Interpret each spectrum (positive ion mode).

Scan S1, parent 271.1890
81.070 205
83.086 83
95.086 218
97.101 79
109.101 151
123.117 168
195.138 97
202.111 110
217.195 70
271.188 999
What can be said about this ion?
Fragments with one fitting formula: 109.101 C8H13+, 97.101 C7H13+, 95.086 C7H11+, 83.086 C6H11+, 81.070 C6H9+. No formula scored well. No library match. Eluted at 269 s.

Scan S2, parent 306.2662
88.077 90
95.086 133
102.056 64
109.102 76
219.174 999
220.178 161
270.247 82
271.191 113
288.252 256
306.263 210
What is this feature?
Fragments with one fitting formula: 95.086 C7H11+, 88.077 C4H10NO+. No formula scored well. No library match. Eluted at 269 s.

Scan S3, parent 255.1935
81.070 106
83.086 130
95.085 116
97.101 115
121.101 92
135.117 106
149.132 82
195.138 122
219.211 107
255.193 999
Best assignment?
Fragments with one fitting formula: 149.132 C11H17+, 135.117 C10H15+, 95.085 C7H11+. No formula scored well. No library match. Eluted at 271 s.

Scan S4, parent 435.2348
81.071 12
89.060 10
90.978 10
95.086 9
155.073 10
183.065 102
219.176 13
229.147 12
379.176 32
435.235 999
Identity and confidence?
Fragments with one fitting formula: 95.086 C7H11+, 89.060 C4H9O2+, 81.071 C6H9+. No formula scored well. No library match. Eluted at 272 s.

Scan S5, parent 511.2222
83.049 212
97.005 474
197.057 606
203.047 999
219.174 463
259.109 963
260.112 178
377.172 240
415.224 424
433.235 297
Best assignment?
Fragments with one fitting formula: 83.049 C5H7O+. No formula scored well. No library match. Eluted at 274 s.

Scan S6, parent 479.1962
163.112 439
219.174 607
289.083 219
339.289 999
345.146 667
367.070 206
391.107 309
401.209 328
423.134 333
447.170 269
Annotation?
Mass differences fit CH4O to 447.170, C4H8 to 423.134. Fragments with one fitting formula: 163.112 C11H15O+. No formula scored well. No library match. Eluted at 278 s.

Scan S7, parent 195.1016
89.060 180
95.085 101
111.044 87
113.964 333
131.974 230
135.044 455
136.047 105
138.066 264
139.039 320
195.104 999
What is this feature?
Mass differences fit C4H8 to 139.039. Fragments with one fitting formula: 138.066 C6H8N3O+, 111.044 C6H7O2+, 95.085 C7H11+, 89.060 C4H9O2+. Possible markers: 89.060 (polyethylene glycol unit). No formula scored well. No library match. Eluted at 279 s.

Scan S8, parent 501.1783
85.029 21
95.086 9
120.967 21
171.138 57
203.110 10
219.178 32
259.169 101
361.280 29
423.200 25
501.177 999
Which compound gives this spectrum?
Fragments with one fitting formula: 171.138 C10H19O2+, 95.086 C7H11+, 85.029 C4H5O2+. No formula scored well. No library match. Eluted at 279 s.

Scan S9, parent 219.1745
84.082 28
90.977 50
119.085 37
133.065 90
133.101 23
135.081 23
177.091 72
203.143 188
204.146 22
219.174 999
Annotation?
Fragments with one fitting formula: 135.081 C9H11O+, 133.101 C10H13+, 119.085 C9H11+. No formula scored well. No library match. Eluted at 281 s.

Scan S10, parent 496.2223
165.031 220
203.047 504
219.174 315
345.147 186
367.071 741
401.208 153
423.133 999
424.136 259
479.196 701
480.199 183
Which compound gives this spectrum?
Mass differences fit NH3 to 479.196. Formula candidates: C21H40NO8P2+ 0.28. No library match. Eluted at 281 s.

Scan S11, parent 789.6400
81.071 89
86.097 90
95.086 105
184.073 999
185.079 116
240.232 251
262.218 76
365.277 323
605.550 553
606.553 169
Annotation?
Fragments with one fitting formula: 86.097 C5H12N+, 81.071 C6H9+. No formula scored well. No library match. Eluted at 283 s.

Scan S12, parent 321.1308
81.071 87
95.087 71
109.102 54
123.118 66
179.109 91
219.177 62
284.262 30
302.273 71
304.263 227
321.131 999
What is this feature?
Fragments with one fitting formula: 109.102 C8H13+. No formula scored well. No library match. Eluted at 289 s.

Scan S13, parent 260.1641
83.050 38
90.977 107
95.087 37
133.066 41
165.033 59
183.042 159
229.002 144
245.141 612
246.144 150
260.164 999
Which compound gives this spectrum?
Ion formula probably C16H22NO2+. (p = 0.76). Eluted at 292 s.
Fragment ions: 260.164 = C16H22NO2+ precursor | 245.141 = C15H19NO2+• | 83.050 = C5H7O+ (loss of C11H15NO)

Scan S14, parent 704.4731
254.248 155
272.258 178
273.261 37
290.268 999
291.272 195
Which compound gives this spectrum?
Formula candidates: C40H66NO9+ 0.54. Top candidate: [M+H]+ of C40H65NO9. If C40H66NO9+: main product ions: 290.268 C16H36NO3+, 272.258 C16H34NO2+, 254.248 C16H32NO+. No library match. Eluted at 298 s.

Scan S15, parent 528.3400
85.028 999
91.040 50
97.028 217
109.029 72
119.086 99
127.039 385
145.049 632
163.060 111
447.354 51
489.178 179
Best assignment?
Tentatively CCCCCCCCCCCCOC1OC(CO)C(OC2OC(CO)C(O)C(O)C2O)C(O)C1O or a related isomer (C24H46O11, [M+NH4]+). (p = 0.57). Eluted at 298 s.
Fragment ions: 163.060 = C6H11O5+ | 145.049 = C6H9O4+ | 127.039 = C6H7O3+ | 119.086 = C9H11+ | 109.029 = C6H5O2+ | 97.028 = C5H5O2+ | 91.040 = C3H7O3+ | 85.028 = C4H5O2+
Ranked candidates for C24H46O11 [M+NH4]+: CCCCCCCCCCCCOC1OC(COC2OC(CO)C(O)C(O)C2O)C(O)C(O)C1O (0.06) | CCCCCCCCCCCCOC1OC(CO)C(OC2OC(CO)C(O)C(O)C2O)C(O)C1O (0.04) | something else (0.90)

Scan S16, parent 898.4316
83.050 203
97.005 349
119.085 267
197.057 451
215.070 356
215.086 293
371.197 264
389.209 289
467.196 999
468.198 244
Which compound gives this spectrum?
Fragments with one fitting formula: 119.085 C9H11+, 83.050 C5H7O+. No formula scored well. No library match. Eluted at 301 s.

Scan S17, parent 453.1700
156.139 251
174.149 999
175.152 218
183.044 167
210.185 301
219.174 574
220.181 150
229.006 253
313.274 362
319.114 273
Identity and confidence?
Fragments with one fitting formula: 156.139 C9H18NO+. No formula scored well. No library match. Eluted at 303 s.

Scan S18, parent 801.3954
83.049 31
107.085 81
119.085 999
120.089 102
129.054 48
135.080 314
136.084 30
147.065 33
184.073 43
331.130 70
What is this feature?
Fragments with one fitting formula: 119.085 C9H11+, 107.085 C8H11+. No formula scored well. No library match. Eluted at 311 s.

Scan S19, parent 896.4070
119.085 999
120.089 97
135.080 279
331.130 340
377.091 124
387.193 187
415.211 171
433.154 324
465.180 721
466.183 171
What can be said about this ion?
Fragments with one fitting formula: 119.085 C9H11+. No formula scored well. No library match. Eluted at 312 s.

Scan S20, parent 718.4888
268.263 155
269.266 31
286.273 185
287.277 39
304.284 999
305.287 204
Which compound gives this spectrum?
Formula candidates: C41H68NO9+ 0.52. Top candidate: [M+H]+ of C41H67NO9. If C41H68NO9+: fragment formulas: 304.284 C17H38NO3+, 286.273 C17H36NO2+, 268.263 C17H34NO+. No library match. Eluted at 313 s.

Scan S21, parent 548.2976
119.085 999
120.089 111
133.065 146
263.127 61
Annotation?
Fragments with one fitting formula: 119.085 C9H11+. Formula candidates: C28H42N3O8+ 0.26; C29H46N3O3S2+ 0.10. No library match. Eluted at 318 s.

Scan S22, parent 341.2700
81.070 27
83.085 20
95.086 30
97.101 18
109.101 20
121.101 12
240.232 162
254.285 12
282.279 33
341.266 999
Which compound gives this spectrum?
Fragments with one fitting formula: 109.101 C8H13+, 97.101 C7H13+, 95.086 C7H11+, 83.085 C6H11+, 81.070 C6H9+. Formula candidates: C21H33N4+ 0.18. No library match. Eluted at 342 s.

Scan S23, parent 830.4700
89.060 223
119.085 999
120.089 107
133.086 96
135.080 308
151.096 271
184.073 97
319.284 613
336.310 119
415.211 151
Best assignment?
Fragments with one fitting formula: 119.085 C9H11+, 89.060 C4H9O2+. Possible markers: 89.060 (polyethylene glycol unit). No formula scored well. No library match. Eluted at 344 s.

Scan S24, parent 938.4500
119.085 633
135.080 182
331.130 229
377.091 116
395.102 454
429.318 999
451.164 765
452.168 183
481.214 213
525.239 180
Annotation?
Fragments with one fitting formula: 119.085 C9H11+. No formula scored well. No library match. Eluted at 345 s.

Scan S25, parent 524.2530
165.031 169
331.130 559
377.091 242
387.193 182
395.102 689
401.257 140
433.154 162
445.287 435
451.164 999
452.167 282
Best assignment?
No formula scored well. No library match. Eluted at 346 s.

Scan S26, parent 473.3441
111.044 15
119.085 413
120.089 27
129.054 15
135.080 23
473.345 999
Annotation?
Tentatively Hexaethylene glycol monododecyl ether, CCCCCCCCCCCCOCCOCCOCCOCCOCCOCCO or a related isomer (C24H50O7, [M+Na]+). Likely class: Organooxygen compounds. This ion alone may not settle the call. (p = 0.51). Eluted at 348 s.
Fragment ions: 473.345 = C24H50NaO7+ precursor | 135.080 = C9H11O+ | 119.085 = C9H11+

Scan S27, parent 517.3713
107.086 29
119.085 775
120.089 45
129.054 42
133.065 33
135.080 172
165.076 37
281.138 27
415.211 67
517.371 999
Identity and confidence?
Tentatively Dodecylheptaglycol, CCCCCCCCCCCCOCCOCCOCCOCCOCCOCCOCCO or a related isomer (C26H54O8, [M+Na]+). This ion alone may not settle the call. (p = 0.65). Eluted at 349 s.
Fragment ions: 517.371 = C26H54NaO8+ precursor | 165.076 = C6H13O5+ | 135.080 = C9H11O+ | 133.065 = C9H9O+ | 129.054 = C6H9O3+ | 119.085 = C9H11+

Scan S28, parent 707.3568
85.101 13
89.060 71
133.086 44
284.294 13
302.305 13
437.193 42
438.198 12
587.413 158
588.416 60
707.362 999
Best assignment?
Fragments with one fitting formula: 89.060 C4H9O2+, 85.101 C6H13+. Possible markers: 89.060 (polyethylene glycol unit). No formula scored well. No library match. Eluted at 353 s.

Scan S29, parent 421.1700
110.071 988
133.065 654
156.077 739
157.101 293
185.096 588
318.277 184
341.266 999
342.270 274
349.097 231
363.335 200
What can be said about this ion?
Fragments with one fitting formula: 157.101 C12H13+, 110.071 C5H8N3+. Possible markers: 110.071 (histidine immonium). No formula scored well. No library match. Eluted at 359 s.

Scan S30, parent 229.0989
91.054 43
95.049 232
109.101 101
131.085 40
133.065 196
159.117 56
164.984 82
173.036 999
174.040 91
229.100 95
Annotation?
Ion formula probably C11H18O3P+. The call may need more than this one scan. (p = 0.71). Eluted at 361 s.
Fragment ions: 229.100 = C11H18O3P+ precursor | 173.036 = C7H10O3P+ (loss of C4H8) | 109.101 = C8H13+ (loss of C3H5O3P) | 91.054 = C7H7+ (loss of C4H11O3P)

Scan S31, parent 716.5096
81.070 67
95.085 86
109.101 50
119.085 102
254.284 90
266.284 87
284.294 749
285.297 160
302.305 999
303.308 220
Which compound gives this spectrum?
Formula candidates: C42H70NO8+ 0.52. Top candidate: [M+H]+ of C42H69NO8. If C42H70NO8+: assigned ions: 302.305 C18H40NO2+, 284.294 C18H38NO+, 266.284 C18H36N+, 254.284 C17H36N+, 119.085 C9H11+, 109.101 C8H13+, 95.085 C7H11+, 81.070 C6H9+. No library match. Eluted at 362 s.

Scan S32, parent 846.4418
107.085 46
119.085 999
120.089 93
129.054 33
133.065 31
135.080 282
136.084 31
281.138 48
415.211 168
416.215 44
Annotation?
Ion formula probably C48H64NO12+. This ion alone may not settle the call. (p = 0.67). Eluted at 363 s.
Fragment ions: 415.211 = C24H31O6+ | 281.138 = C15H21O5+ | 135.080 = C9H11O+ | 119.085 = C9H11+ | 107.085 = C8H11+

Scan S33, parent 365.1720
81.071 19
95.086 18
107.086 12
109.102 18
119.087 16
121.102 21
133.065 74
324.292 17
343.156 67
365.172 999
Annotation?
Ion formula probably C21H26NaO4+. Eluted at 363 s.

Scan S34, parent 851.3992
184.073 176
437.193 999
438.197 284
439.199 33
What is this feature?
Ion formula probably C48H60NaO12+. (p = 0.73). Eluted at 380 s.
Fragment ions: 437.193 = C24H30NaO6+ | 184.073 = C9H12O4+•

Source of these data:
The study covers: Homo sapiens, Propionibacterium acnes
Mass spectrometer: Q Exactive
Preparation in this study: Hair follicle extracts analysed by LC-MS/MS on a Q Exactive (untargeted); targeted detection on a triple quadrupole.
Title: hair follicles propimycin detection
Tags: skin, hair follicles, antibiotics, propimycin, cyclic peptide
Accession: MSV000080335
